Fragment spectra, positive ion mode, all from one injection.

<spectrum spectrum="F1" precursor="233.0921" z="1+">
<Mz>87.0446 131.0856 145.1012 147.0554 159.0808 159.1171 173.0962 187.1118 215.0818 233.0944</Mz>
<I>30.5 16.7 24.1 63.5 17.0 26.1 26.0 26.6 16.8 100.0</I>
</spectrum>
Mass differences fit H2O to 215.0818. By mass alone: 147.0554 C8H7N2O+, 145.1012 C11H13+, 87.0446 C4H7O2+. RT = 278 s

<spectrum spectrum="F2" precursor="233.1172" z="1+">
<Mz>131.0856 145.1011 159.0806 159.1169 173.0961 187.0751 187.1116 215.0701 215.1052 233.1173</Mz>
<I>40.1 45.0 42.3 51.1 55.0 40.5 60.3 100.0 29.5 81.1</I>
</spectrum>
Mass differences fit CH2O2 to 187.1116, C2H6O to 187.0751, C2H4O2 to 173.0961, C2H2O3 to 159.1169. Peaks explained: 187.1116 C13H15O+, 173.0961 C12H13O+, 159.1169 C12H15+, 145.1011 C11H13+. Ion formula C14H17O3+; adduct and structure open. Estimated probability 1.00. RT = 288 s

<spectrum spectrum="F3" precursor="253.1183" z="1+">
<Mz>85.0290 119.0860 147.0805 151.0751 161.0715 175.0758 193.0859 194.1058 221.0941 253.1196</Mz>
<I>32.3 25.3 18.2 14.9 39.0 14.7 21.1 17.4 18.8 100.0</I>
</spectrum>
Fragments: 161.0715 C9H9N2O+, 119.0860 C9H11+, 85.0290 C4H5O2+. Ion C12H17N2O4+, likely [M+H]+ of C12H16N2O4; structure open. Estimated probability 0.77. RT = 293 s

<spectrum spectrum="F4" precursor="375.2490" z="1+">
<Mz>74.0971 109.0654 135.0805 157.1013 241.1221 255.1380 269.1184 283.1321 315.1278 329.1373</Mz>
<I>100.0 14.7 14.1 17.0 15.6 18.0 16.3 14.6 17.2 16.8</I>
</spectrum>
By mass alone: 157.1013 C12H13+, 109.0654 C7H9O+, 74.0971 C4H12N+. Formula candidates: C18H35N2O6+ (40% of fragment height). RT = 298 s

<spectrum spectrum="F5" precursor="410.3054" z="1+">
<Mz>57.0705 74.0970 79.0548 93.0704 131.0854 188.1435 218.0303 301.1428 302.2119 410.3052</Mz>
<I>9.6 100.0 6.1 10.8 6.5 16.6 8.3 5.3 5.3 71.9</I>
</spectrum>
Best ion formula, uncertain: C27H40NO2+. Estimated probability 0.82. RT = 320 s

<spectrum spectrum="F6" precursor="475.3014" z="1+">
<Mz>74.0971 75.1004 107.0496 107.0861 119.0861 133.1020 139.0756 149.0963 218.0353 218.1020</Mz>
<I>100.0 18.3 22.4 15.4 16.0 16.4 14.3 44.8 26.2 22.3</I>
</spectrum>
By mass alone: 149.0963 C10H13O+, 107.0496 C7H7O+, 74.0971 C4H12N+. RT = 329 s

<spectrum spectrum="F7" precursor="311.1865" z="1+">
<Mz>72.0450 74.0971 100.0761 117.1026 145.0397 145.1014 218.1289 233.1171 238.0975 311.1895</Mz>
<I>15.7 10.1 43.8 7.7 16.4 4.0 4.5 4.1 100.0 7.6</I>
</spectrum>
Fragments: 238.0975 C14H12N3O+, 145.0397 C8H5N2O+, 100.0761 C5H10NO+. Ion C18H23N4O+, likely [M+H]+ of C18H22N4O; structure open. Estimated probability 0.80. RT = 330 s.
Candidates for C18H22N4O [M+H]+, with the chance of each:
CCN(CC)C(=O)NC(=Nc1ccccc1)Nc1ccccc1 (in silico) (15%)
other (85%)

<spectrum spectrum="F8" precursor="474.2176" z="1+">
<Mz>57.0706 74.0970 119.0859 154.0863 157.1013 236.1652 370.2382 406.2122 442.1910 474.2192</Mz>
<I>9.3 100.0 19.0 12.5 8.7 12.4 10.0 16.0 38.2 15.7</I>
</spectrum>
By mass alone: 154.0863 C8H12NO2+, 119.0859 C9H11+, 74.0970 C4H12N+. RT = 333 s

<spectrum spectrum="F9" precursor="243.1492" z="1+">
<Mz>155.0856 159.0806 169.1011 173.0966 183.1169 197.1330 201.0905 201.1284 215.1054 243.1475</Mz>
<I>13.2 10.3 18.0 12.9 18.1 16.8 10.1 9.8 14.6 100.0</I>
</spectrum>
Formula candidates: C15H19N2O+ (67% of fragment height). The first would be C15H18N2O as [M+H]+. Assuming C15H19N2O+: fragment formulas: 183.1169 C14H15+, 173.0966 C12H13O+, 169.1011 C13H13+, 155.0856 C12H11+. RT = 357 s

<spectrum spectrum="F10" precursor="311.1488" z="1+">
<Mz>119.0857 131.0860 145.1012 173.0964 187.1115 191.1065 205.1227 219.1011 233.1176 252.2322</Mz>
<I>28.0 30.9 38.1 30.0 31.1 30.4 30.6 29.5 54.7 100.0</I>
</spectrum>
Mass differences fit C6H12O6 to 131.0860. Main product ions: 233.1176 C14H17O3+, 187.1115 C13H15O+, 145.1012 C11H13+. Best ion formula, uncertain: C16H23O6+. Estimated probability 0.84. RT = 362 s

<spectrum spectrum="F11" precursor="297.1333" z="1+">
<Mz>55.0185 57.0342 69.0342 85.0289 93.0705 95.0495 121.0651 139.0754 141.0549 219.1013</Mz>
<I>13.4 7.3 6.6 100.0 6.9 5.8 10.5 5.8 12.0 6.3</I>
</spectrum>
Assigned ions: 141.0549 C7H9O3+, 121.0651 C8H9O+, 85.0289 C4H5O2+, 55.0185 C3H3O+. Ion C15H21O6+, likely [M+H]+ of C15H20O6; structure open. Estimated probability 0.87. RT = 364 s

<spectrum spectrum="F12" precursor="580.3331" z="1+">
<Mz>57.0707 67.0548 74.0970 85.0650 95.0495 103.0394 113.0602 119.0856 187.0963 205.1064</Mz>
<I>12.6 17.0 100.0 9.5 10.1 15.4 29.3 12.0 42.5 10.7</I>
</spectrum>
By mass alone: 113.0602 C6H9O2+, 74.0970 C4H12N+, 67.0548 C5H7+. RT = 368 s

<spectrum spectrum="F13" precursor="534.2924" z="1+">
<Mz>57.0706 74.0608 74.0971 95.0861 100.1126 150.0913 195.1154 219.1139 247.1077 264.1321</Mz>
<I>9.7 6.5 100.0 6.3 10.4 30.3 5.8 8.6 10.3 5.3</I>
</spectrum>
By mass alone: 150.0913 C9H12NO+, 100.1126 C6H14N+, 74.0971 C4H12N+. RT = 374 s

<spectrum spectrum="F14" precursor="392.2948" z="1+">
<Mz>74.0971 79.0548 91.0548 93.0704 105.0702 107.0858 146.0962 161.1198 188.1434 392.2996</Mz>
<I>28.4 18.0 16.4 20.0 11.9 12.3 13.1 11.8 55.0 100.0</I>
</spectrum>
By mass alone: 93.0704 C7H9+, 91.0548 C7H7+, 79.0548 C6H7+. RT = 374 s

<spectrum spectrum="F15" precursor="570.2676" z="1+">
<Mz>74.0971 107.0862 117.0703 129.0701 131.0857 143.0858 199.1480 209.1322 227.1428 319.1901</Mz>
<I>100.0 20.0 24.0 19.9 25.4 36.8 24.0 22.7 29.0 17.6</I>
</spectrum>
By mass alone: 143.0858 C11H11+, 131.0857 C10H11+, 117.0703 C9H9+. RT = 375 s

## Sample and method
Source given for the study: environmental samples
Acquired on: Q Exactive HF
Preparation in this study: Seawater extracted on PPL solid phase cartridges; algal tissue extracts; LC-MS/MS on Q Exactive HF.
Water position: Benthos
Material: seawater dissolved organic matter
Setting: kelp forest site 1
Extract: PPL solid phase extraction
Dataset: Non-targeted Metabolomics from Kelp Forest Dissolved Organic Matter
